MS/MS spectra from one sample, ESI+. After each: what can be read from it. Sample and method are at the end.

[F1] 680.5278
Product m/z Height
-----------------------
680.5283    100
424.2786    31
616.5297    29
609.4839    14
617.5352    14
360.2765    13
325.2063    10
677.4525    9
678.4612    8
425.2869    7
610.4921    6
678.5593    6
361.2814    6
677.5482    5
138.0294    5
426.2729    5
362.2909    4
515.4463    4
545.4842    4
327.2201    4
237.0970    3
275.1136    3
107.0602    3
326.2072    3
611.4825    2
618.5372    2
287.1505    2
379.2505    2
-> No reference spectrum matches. Formula: undetermined. By mass alone: 138.0294 C5H4N3O2+, 107.0602 C6H7N2+. Eluted at 641 s.

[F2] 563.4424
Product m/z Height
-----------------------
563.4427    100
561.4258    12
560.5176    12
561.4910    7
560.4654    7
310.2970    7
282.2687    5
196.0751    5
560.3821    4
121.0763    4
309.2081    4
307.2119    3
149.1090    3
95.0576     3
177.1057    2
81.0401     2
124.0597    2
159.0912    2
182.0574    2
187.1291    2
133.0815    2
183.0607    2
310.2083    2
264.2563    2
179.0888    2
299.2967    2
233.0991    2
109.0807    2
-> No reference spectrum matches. Formula: undetermined. Eluted at 643 s.

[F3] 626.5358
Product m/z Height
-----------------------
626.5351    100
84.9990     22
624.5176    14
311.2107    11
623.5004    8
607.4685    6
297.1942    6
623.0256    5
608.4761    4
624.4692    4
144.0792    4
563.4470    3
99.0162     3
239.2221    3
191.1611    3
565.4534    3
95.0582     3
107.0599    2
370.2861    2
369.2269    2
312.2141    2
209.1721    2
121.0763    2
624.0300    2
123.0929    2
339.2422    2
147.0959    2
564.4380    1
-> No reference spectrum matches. Formula: undetermined. By mass alone: 107.0599 C6H7N2+. Eluted at 649 s.

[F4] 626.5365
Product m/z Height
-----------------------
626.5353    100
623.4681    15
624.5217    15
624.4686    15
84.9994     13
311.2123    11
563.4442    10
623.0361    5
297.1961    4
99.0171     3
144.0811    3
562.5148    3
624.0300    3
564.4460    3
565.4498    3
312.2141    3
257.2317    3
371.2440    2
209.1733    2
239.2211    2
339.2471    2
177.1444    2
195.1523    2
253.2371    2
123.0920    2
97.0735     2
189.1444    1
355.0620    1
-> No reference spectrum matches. Formula: undetermined. By mass alone: 144.0811 C10H10N+, 123.0920 C7H11N2+. Eluted at 650 s.

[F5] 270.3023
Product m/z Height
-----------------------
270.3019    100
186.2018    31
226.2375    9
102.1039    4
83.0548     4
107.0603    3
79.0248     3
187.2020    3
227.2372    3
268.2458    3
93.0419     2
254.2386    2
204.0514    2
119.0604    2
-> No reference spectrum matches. Formula: undetermined. Eluted at 655 s.

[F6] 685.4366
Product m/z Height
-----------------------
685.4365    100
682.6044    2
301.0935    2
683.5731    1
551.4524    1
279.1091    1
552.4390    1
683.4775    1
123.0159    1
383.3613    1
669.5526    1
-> The ion is C42H63NaO4P+. Another ion of the same compound would help confirm this. Eluted at 658 s.

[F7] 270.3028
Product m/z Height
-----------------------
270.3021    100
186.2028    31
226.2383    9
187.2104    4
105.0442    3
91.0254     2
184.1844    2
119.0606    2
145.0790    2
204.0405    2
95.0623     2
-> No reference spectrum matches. Formula: undetermined. Eluted at 665 s.

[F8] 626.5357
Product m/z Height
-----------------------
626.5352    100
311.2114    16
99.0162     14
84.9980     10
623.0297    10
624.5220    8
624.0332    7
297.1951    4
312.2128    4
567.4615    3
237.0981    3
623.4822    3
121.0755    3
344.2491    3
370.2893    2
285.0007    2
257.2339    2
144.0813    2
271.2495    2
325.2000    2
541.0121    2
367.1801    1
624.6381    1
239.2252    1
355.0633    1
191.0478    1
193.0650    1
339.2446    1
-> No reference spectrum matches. Formula: undetermined. Losses from the precursor: C3H9N to 567.4615. By mass alone: 144.0813 C10H10N+. Eluted at 671 s.

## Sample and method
Organism: Sarcophyton glaucum
Instrument: maXis
Material: soft coral crude extract
Strain: S. glaucum clade D
Setting: Turtle Cove
Latitude and longitude as deposited: 7.08 N, 134.26 E
Method: C18 reverse phase, ESI positive, maXis
Extract: dichloromethane-methanol (1:1)
Study: Sarcophyton coral samples from Palau
Repository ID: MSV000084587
